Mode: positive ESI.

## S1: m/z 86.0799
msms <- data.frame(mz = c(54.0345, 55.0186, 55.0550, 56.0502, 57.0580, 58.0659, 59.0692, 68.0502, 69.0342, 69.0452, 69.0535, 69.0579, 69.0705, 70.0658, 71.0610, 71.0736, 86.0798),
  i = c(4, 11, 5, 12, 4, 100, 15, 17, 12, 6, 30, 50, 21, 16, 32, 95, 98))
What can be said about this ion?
Neutral losses: NH3 to 69.0535. Observed at 685 s.

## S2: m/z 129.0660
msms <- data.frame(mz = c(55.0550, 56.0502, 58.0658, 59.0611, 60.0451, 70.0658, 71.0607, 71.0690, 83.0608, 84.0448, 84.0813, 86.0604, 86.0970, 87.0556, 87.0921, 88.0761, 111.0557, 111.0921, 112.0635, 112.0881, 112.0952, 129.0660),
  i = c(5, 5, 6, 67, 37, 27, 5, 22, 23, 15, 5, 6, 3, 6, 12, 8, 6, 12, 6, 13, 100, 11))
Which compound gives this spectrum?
The ion is C5H9N2O2+. Observed at 685 s.
Assigned peaks: 55.0550 = C4H7+ loss of CH2N2O2 | 56.0502 = C3H6N+ loss of C2H3NO2 | 58.0658 = C3H8N+ loss of C2HNO2 | 59.0611 = C2H7N2+ loss of C3H2O2 | 60.0451 = C2H6NO+ loss of C3H3NO | 70.0658 = C4H8N+ loss of CHNO2 | 71.0607 = C3H7N2+ loss of C2H2O2 | 83.0608 = C4H7N2+ loss of CH2O2 | 84.0448 = C4H6NO+ loss of CH3NO | 86.0604 = C4H8NO+ loss of HNCO | 87.0556 = C3H7N2O+ loss of C2H2O | 111.0557 = C5H7N2O+ loss of H2O | 129.0660 = C5H9N2O2+ (precursor)

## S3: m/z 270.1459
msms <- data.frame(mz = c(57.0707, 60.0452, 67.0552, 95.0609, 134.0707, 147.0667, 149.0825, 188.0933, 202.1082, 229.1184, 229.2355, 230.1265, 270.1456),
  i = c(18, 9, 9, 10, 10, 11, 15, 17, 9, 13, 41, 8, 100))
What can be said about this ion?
By mass alone: 149.0825 C7H9N4+, 95.0609 C5H7N2+, 60.0452 C2H6NO+, 57.0707 C4H9+. Observed at 685 s.

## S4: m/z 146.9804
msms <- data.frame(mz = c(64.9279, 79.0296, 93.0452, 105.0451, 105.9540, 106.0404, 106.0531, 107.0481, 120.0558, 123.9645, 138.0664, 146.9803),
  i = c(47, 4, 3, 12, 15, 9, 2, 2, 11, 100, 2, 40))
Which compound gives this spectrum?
Likely magnesium adduct ion: MgC2H4N2O2Cl+. Observed at 686 s.

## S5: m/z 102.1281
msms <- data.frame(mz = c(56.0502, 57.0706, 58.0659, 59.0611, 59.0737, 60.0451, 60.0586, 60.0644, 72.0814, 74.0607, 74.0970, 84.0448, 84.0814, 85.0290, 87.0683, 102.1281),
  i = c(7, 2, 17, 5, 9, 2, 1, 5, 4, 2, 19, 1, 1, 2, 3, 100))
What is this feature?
[M+H]+ of C6H15N; best candidate, uncertain: Triethylamine, CCN(CC)CC. Likely class: Organonitrogen compounds. Observed at 686 s.
Ranked candidates for C6H15N [M+H]+: 0.58 Triethylamine, CCN(CC)CC | 0.04 N,N-dimethylbutylamine, CCCCN(C)C | 0.03 hexylamine, CCCCCCN | 0.35 not listed
Assigned peaks: 57.0706 = C4H9+ loss of C2H7N | 58.0659 = C3H8N+ loss of C3H8 | 72.0814 = C4H10N+ loss of C2H6 | 74.0970 = C4H12N+ loss of C2H4 | 102.1281 = C6H16N+ (precursor)

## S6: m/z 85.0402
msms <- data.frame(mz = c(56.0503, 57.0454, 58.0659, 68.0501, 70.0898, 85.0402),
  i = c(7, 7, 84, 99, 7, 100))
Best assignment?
By mass alone: 57.0454 C2H5N2+. Observed at 687 s.

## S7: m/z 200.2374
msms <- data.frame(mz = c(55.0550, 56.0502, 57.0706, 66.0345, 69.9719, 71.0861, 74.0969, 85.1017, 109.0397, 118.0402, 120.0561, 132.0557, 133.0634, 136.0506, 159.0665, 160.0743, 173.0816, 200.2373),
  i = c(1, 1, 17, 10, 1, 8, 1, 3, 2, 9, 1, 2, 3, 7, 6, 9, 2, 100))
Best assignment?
The ion is C13H30N+. Observed at 689 s.

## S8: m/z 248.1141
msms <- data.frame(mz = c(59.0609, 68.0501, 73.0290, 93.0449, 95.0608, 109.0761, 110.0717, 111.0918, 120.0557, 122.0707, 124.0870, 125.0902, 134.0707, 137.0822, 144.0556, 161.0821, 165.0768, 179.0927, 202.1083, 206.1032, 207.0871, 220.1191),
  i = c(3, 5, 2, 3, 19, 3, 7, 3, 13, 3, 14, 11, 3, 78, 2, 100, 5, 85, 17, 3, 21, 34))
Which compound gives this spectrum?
Ion formula probably C11H14N5O2+. Observed at 691 s.
Assigned peaks: 68.0501 = C4H6N+ loss of C7H8N4O2 | 95.0608 = C5H7N2+ loss of C6H7N3O2 | 110.0717 = C5H8N3+ loss of C6H6N2O2 | 120.0557 = C6H6N3+ loss of C5H8N2O2 | 124.0870 = C6H10N3+ loss of C5H4N2O2 | 137.0822 = C6H9N4+ loss of C5H5NO2 | 161.0821 = C8H9N4+ loss of C3H5NO2 | 165.0768 = C7H9N4O+ loss of C4H5NO | 179.0927 = C8H11N4O+ loss of C3H3NO | 202.1083 = C10H12N5+ loss of CH2O2 | 220.1191 = C10H14N5O+ loss of CO

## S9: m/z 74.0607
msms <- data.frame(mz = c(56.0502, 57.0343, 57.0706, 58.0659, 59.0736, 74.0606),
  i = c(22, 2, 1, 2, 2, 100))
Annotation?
Ion formula probably C3H8NO+. Observed at 695 s.
Ranked candidates for C3H7NO [M+H]+: 0.15 2-aminoprop-2-en-1-ol, C=C(N)CO | 0.11 N-Methylacetamide, CNC(C)=O | 0.09 Propanamide, CCC(N)=O | 0.08 3-aminoprop-2-en-1-ol, NC=CCO | 0.07 Aminoacetone, CC(=O)CN | 0.50 not listed
Assigned peaks: 56.0502 = C3H6N+ loss of H2O | 57.0343 = C3H5O+ loss of NH3 | 74.0606 = C3H8NO+ (precursor)

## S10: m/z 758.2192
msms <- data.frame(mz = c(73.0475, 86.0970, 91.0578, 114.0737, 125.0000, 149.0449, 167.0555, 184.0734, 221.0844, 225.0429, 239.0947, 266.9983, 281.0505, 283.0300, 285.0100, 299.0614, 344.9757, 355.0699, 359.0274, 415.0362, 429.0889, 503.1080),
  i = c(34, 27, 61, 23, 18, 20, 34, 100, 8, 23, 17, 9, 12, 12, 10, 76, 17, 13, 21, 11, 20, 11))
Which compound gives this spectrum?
By mass alone: 86.0970 C5H12N+. Observed at 695 s.

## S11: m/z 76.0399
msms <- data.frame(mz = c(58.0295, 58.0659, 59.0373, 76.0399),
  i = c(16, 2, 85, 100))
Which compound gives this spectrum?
Ion formula probably C2H6NO2+. Observed at 696 s.
Ranked candidates for C2H5NO2 [M+H]+: 0.11 N,N-dihydroxyethenamine, C=CN(O)O | 0.08 Glycine, NCC(=O)O | 0.06 Nitroethane, CC[N+](=O)[O-] | 0.05 2-hydroxyacetamide, NC(=O)CO | 0.04 Acetohydroxamic acid, CC(=O)NO | 0.66 not listed
Assigned peaks: 58.0295 = C2H4NO+ loss of H2O | 76.0399 = C2H6NO2+ (precursor)

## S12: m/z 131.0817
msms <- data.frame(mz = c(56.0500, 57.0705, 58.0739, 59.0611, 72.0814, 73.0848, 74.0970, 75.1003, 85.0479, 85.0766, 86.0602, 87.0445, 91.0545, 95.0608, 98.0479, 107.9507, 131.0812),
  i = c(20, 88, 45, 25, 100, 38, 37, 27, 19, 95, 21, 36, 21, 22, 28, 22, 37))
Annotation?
C5H11N2O2+; most likely C5H10N2O2 as [M+H]+. No structure assigned. Observed at 696 s.
Assigned peaks: 56.0500 = C3H6N+ loss of C2H5NO2 | 57.0705 = C4H9+ loss of CH2N2O2 | 59.0611 = C2H7N2+ loss of C3H4O2 | 72.0814 = C4H10N+ loss of CHNO2 | 85.0766 = C4H9N2+ loss of CH2O2 | 86.0602 = C4H8NO+ loss of CH3NO | 87.0445 = C4H7O2+ loss of CH4N2 | 95.0608 = C5H7N2+ loss of 2 H2O | 131.0812 = C5H11N2O2+ (precursor)

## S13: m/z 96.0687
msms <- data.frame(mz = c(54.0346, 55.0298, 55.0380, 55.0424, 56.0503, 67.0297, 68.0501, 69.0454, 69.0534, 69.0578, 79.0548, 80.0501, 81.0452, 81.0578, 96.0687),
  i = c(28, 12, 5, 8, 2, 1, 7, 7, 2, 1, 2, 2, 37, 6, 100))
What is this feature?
By mass alone: 81.0452 C4H5N2+, 80.0501 C5H6N+, 69.0454 C3H5N2+, 68.0501 C4H6N+, 56.0503 C3H6N+, 55.0298 C2H3N2+, 54.0346 C3H4N+. Observed at 697 s.

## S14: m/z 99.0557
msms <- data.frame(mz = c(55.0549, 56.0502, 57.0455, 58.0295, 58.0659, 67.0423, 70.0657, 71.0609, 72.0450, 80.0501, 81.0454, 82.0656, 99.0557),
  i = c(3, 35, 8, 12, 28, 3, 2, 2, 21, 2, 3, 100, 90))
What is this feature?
C4H7N2O+; most likely C4H6N2O as [M+H]+. No structure assigned. Observed at 699 s.

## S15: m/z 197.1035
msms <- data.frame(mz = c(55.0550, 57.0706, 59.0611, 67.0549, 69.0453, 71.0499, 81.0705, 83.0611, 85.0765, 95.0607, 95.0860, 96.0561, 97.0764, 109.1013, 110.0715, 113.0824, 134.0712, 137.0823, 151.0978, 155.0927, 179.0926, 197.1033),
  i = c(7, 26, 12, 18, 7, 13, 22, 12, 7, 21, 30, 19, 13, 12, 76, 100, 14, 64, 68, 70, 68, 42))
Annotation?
Ion formula probably C8H13N4O2+. Observed at 699 s.
Assigned peaks: 55.0550 = C4H7+ loss of C4H6N4O2 | 57.0706 = C4H9+ loss of C4H4N4O2 | 59.0611 = C2H7N2+ loss of C6H6N2O2 | 67.0549 = C5H7+ loss of C3H6N4O2 | 69.0453 = C3H5N2+ loss of C5H8N2O2 | 71.0499 = C4H7O+ loss of C4H6N4O | 81.0705 = C6H9+ loss of C2H4N4O2 | 83.0611 = C4H7N2+ loss of C4H6N2O2 | 85.0765 = C4H9N2+ loss of C4H4N2O2 | 95.0607 = C5H7N2+ loss of C3H6N2O2 | 96.0561 = C4H6N3+ loss of C4H7NO2 | 97.0764 = C5H9N2+ loss of C3H4N2O2 | 110.0715 = C5H8N3+ loss of C3H5NO2 | 113.0824 = C4H9N4+ loss of C4H4O2 | 134.0712 = C7H8N3+ loss of CH5NO2 | 137.0823 = C6H9N4+ loss of C2H4O2 | 151.0978 = C7H11N4+ loss of CH2O2 | 155.0927 = C6H11N4O+ loss of C2H2O | 179.0926 = C8H11N4O+ loss of H2O | 197.1033 = C8H13N4O2+ (precursor)

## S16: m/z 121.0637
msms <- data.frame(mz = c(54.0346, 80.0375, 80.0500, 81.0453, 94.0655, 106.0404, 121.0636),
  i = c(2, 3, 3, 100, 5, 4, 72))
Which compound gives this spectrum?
By mass alone: 81.0453 C4H5N2+. Observed at 700 s.

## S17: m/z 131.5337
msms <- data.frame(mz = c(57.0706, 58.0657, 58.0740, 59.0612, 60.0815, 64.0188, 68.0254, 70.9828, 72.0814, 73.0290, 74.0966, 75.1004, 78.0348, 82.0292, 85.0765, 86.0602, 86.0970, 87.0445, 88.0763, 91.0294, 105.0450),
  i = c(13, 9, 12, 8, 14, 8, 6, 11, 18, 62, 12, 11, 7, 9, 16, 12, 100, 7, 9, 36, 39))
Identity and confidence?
Unknown. Observed at 700 s.

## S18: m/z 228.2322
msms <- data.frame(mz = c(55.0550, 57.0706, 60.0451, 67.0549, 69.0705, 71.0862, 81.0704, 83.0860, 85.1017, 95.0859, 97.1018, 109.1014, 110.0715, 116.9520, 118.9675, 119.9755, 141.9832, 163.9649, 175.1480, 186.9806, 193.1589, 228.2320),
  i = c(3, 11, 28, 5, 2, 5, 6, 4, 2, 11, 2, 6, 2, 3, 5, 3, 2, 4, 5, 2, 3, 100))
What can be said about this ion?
C14H30NO+; most likely C14H29NO as [M+H]+. No structure assigned. Observed at 702 s.
Ranked candidates for C14H29NO [M+H]+: 0.15 Tetradecanamide, CCCCCCCCCCCCCC(N)=O | 0.07 N-dodecylacetamide, CCCCCCCCCCCCNC(C)=O | 0.78 not listed
Assigned peaks: 55.0550 = C4H7+ loss of C10H23NO | 57.0706 = C4H9+ loss of C10H21NO | 60.0451 = C2H6NO+ loss of C12H24 | 67.0549 = C5H7+ loss of C9H23NO | 69.0705 = C5H9+ loss of C9H21NO | 71.0862 = C5H11+ loss of C9H19NO | 81.0704 = C6H9+ loss of C8H21NO | 83.0860 = C6H11+ loss of C8H19NO | 85.1017 = C6H13+ loss of C8H17NO | 95.0859 = C7H11+ loss of C7H19NO | 97.1018 = C7H13+ loss of C7H17NO | 109.1014 = C8H13+ loss of C6H17NO | 228.2320 = C14H30NO+ (precursor)

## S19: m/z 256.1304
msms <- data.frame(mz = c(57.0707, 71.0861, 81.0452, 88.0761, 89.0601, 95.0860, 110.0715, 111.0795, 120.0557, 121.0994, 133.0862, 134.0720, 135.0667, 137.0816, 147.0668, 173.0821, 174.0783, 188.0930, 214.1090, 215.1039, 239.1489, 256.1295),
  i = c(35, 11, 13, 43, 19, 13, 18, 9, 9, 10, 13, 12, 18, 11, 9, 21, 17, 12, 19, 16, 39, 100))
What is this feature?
Likely magnesium adduct ion: MgC10H21N4Cl+. Observed at 702 s.

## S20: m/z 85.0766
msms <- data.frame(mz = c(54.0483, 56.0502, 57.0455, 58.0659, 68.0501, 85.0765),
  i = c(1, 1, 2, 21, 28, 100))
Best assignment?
C4H9N2+; most likely C4H8N2 as [M+H]+. No structure assigned. Observed at 703 s.
Ranked candidates for C4H8N2 [M+H]+: 0.11 4-aminobutanenitrile, N#CCCCN | 0.04 2-methylpropane-1,3-diimine, CC(C=N)C=N | 0.85 not listed
Assigned peaks: 57.0455 = C2H5N2+ loss of C2H4 | 58.0659 = C3H8N+ loss of HCN | 68.0501 = C4H6N+ loss of NH3 | 85.0765 = C4H9N2+ (precursor)

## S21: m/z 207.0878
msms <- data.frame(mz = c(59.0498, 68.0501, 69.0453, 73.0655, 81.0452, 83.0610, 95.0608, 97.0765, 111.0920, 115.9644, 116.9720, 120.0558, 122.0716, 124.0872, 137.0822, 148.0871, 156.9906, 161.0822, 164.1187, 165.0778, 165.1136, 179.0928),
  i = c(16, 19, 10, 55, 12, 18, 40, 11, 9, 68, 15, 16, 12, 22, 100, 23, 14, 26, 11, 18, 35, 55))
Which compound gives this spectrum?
Ion formula probably C9H11N4O2+. The call may need more than this one scan. Observed at 704 s.
Assigned peaks: 59.0498 = C3H7O+ loss of C6H4N4O | 68.0501 = C4H6N+ loss of C5H5N3O2 | 69.0453 = C3H5N2+ loss of C6H6N2O2 | 81.0452 = C4H5N2+ loss of C5H6N2O2 | 83.0610 = C4H7N2+ loss of C5H4N2O2 | 95.0608 = C5H7N2+ loss of C4H4N2O2 | 97.0765 = C5H9N2+ loss of C4H2N2O2 | 111.0920 = C6H11N2+ loss of C3N2O2 | 120.0558 = C6H6N3+ loss of C3H5NO2 | 122.0716 = C6H8N3+ loss of C3H3NO2 | 124.0872 = C6H10N3+ loss of C3HNO2 | 137.0822 = C6H9N4+ loss of C3H2O2 | 148.0871 = C8H10N3+ loss of CHNO2 | 161.0822 = C8H9N4+ loss of CH2O2 | 165.0778 = C7H9N4O+ loss of C2H2O | 179.0928 = C8H11N4O+ loss of CO

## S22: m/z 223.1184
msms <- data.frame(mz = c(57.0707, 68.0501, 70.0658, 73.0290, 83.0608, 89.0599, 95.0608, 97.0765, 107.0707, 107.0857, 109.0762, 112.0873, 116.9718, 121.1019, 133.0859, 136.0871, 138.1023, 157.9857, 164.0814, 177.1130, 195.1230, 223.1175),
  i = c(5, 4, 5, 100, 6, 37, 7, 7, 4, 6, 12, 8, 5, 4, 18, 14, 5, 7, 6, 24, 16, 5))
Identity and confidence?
Likely 2-[2-[2-(2-hydroxyethoxy)ethoxy]ethoxy]ethyl formate, O=COCCOCCOCCOCCO (C9H18O6, [M+H]+). Observed at 705 s.
Ranked candidates for C9H18O6 [M+H]+: 0.74 2-[2-[2-(2-hydroxyethoxy)ethoxy]ethoxy]ethyl formate, O=COCCOCCOCCOCCO | 0.26 not listed
Assigned peaks: 57.0707 = C4H9+ loss of C5H10O6 | 73.0290 = C3H5O2+ loss of C6H14O4 | 89.0599 = C4H9O2+ loss of C5H10O4 | 107.0707 = C4H11O3+ loss of C5H8O3 | 107.0857 = C8H11+ loss of CH8O6 | 133.0859 = C6H13O3+ loss of C3H6O3 | 177.1130 = C8H17O4+ loss of CH2O2 | 195.1230 = C8H19O5+ loss of CO | 223.1175 = C9H19O6+ (precursor)

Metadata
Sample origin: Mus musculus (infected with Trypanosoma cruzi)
Instrument: Q Exactive
Latitude and longitude as deposited: 35.19 N, 97.44 W
Extract: methanol (100%)
Health: chronic Chagas disease
Method: polar C18, positive mode, Q Exactive
Treatment: carnitine
Material: blood plasma
Project: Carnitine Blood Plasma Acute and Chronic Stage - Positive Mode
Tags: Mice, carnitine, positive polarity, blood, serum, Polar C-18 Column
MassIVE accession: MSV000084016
